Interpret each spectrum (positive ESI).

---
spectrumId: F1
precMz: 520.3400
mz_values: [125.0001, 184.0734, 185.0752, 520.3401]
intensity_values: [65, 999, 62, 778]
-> Probably LPC 18:2, C26H50NO7P, as [M+H]+. Retention 7.2 min.
Peak assignments: 125.0001 C2H6O4P+; 184.0734 C5H15NO4P+; 520.3401 C26H51NO7P+ (precursor)

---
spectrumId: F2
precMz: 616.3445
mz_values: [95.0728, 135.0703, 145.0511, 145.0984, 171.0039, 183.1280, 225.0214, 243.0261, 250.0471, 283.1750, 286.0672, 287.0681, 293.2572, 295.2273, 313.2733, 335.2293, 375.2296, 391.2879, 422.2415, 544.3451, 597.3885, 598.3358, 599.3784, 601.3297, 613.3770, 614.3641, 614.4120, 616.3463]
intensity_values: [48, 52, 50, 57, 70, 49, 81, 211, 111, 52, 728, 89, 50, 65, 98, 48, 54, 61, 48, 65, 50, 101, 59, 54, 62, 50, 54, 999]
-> Ion C27H55NO12P+, likely [M+H]+ of C27H54NO12P; structure open. Likely class: Glycerophospholipids. This scan alone may not settle the call. Retention 7.2 min.
Peak assignments: 243.0261 C6H12O8P+; 250.0471 C8H13NO6P+; 283.1750 C12H27O7+; 286.0672 C12H14O8+•; 295.2273 C18H31O3+; 313.2733 C19H37O3+; 375.2296 C19H36O5P+; 598.3358 C27H53NO11P+ (H2O lost); 616.3463 C27H55NO12P+ (precursor)
Ranked candidates for C27H54NO12P [M+H]+: CCCCCCCCCCCCCCCC(=O)OCC(O)COP(=O)(O)OCCNCC1(O)OCC(O)C(O)C1O: 28%; CCCCCCCCCCCCCCCC(=O)OC(CO)COP(=O)(O)OCCNCC1(O)OCC(O)C(O)C1O: 9%; something else: 63%

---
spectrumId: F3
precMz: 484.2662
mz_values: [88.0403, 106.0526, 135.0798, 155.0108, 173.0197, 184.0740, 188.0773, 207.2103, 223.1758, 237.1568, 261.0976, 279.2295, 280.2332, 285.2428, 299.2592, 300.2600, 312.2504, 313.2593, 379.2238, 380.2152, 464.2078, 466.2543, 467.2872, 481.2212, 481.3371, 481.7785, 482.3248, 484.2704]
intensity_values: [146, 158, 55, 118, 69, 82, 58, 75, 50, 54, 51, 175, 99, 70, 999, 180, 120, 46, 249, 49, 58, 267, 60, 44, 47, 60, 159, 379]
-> Tentatively the lipid LPS 15:0 (C21H42NO9P, [M+H]+). This scan alone may not settle the call. Retention 7.0 min.
Peak assignments: 88.0403 C3H6NO2+; 135.0798 C9H11O+; 155.0108 C3H8O5P+; 184.0740 C5H15NO4P+; 207.2103 C15H27+; 285.2428 C17H33O3+; 299.2592 C18H35O3+; 379.2238 C18H36O6P+; 484.2704 C21H43NO9P+ (precursor)

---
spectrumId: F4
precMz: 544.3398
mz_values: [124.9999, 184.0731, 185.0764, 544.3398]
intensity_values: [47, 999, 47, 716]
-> Tentatively the lipid LPC 20:4 (C28H50NO7P, [M+H]+). Retention 7.2 min.
Peak assignments: 124.9999 C2H6O4P+; 184.0731 C5H15NO4P+; 544.3398 C28H51NO7P+ (precursor)

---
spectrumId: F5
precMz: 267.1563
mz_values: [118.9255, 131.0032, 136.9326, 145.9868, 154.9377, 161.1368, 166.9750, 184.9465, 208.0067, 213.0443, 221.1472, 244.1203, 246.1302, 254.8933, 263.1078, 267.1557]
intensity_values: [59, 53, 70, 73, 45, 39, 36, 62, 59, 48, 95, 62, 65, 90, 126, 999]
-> Ion formula C13H24NaO4+; adduct and structure open. Another ion of the same compound would help confirm this. Retention 7.1 min.

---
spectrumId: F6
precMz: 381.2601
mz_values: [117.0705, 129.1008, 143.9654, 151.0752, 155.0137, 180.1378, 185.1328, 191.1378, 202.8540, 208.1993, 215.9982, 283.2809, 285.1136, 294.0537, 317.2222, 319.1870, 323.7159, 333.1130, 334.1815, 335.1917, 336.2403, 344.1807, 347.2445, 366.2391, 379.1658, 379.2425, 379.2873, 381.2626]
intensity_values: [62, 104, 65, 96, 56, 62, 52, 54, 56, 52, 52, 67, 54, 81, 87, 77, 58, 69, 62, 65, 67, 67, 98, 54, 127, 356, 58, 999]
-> Precursor loses CH3NO to 336.2403. Low-mass fragments fit 117.0705 C9H9+. No confident formula. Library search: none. Retention 7.1 min.

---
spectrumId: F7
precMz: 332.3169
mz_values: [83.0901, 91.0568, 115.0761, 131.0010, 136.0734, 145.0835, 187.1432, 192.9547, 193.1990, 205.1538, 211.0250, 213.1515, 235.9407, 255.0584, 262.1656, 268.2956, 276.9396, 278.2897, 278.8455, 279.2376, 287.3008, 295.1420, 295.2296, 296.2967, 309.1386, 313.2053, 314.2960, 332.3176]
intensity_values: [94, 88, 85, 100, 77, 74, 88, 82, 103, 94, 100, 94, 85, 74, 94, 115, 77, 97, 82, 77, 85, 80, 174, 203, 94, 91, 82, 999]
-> Best ion formula, uncertain: C19H42NO3+. This scan alone may not settle the call. Retention 7.1 min.

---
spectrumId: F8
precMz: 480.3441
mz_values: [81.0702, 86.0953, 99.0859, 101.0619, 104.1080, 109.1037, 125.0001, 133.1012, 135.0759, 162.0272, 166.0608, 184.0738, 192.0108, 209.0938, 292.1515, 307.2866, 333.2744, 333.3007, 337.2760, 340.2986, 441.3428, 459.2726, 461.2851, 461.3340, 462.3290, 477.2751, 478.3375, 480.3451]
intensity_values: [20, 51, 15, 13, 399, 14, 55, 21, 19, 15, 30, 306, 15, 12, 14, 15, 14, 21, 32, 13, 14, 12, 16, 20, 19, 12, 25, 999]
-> Ion C24H51NO6P+, likely [M+H]+ of C24H50NO6P; structure open. This scan alone may not settle the call. Retention 7.2 min.
Peak assignments: 81.0702 C6H9+; 104.1080 C5H14NO+; 125.0001 C2H6O4P+; 133.1012 C10H13+; 184.0738 C5H15NO4P+; 337.2760 C21H37O3+; 480.3451 C24H51NO6P+ (precursor)

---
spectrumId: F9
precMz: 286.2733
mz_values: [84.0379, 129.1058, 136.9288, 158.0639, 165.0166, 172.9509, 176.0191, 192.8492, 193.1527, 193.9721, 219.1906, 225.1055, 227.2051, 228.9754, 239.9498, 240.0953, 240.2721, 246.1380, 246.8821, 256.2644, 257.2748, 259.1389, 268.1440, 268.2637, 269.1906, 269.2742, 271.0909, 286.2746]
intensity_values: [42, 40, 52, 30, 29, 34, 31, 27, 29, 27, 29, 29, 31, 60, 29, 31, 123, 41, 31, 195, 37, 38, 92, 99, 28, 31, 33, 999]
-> Ion formula C17H36NO2+; adduct and structure open. Retention 7.0 min.

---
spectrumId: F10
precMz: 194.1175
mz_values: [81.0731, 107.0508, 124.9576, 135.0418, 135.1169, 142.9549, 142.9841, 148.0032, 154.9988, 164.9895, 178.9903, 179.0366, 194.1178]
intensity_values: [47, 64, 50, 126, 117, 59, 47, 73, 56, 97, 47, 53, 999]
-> Best ion formula, uncertain: C11H16NO2+. Retention 7.0 min.

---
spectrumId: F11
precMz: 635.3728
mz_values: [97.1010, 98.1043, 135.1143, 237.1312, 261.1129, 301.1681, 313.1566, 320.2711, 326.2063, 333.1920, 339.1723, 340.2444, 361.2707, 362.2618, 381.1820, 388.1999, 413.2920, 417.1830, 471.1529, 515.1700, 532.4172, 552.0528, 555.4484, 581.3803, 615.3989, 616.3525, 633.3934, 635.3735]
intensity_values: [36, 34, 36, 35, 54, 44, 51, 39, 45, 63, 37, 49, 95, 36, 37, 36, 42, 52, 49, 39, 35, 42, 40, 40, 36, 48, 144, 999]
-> Low-mass fragments fit 97.1010 C7H13+. No confident formula. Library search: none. Retention 7.1 min.

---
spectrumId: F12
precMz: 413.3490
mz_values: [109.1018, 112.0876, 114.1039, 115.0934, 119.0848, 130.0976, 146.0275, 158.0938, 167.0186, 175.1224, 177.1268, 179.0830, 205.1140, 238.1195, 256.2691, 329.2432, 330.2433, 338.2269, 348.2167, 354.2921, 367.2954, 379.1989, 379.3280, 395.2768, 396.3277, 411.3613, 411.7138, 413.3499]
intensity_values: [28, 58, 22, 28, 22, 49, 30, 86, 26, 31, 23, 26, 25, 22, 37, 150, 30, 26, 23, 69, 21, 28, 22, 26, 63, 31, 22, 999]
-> Best ion formula, uncertain: C22H45N4O3+. Retention 7.2 min.

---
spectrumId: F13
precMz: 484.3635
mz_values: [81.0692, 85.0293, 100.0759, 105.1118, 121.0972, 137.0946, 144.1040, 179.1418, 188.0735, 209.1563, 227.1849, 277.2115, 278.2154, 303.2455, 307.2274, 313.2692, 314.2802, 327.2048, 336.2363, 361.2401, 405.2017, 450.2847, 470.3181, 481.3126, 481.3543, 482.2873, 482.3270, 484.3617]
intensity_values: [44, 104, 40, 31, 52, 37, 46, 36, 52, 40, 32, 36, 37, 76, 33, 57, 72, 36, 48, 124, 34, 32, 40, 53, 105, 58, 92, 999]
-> Best ion formula, uncertain: C27H50NO6+. This scan alone may not settle the call. Retention 7.2 min.

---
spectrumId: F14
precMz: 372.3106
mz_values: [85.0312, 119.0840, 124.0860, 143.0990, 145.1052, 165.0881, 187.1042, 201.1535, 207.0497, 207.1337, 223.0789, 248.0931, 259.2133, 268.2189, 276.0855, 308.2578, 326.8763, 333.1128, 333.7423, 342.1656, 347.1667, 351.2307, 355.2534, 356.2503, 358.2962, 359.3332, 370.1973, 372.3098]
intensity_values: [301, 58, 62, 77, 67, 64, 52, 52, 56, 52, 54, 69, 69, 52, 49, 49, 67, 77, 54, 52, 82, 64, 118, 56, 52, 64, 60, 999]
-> Best ion formula, uncertain: C21H42NO4+. Retention 7.1 min.

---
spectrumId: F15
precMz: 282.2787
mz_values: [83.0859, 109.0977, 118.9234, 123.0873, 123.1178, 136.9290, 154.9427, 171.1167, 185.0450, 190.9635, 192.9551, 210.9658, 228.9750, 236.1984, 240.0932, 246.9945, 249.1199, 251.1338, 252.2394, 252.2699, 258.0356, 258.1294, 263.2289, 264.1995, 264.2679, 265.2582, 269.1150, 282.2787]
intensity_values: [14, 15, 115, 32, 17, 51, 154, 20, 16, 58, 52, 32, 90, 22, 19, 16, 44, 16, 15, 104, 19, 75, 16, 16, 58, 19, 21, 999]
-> Best ion formula, uncertain: C18H36NO+. Retention 7.0 min.

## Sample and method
Source: Mus musculus
Instrument: maXis
Material: feces
Antibiotics: none
Treatment: high-fat diet
Method: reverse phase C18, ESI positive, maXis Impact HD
Strain: C57Bl/6
Extract: ethanol-water (9:1)
Genotype: wild type
Health: obese only
Time: 6 months
Study: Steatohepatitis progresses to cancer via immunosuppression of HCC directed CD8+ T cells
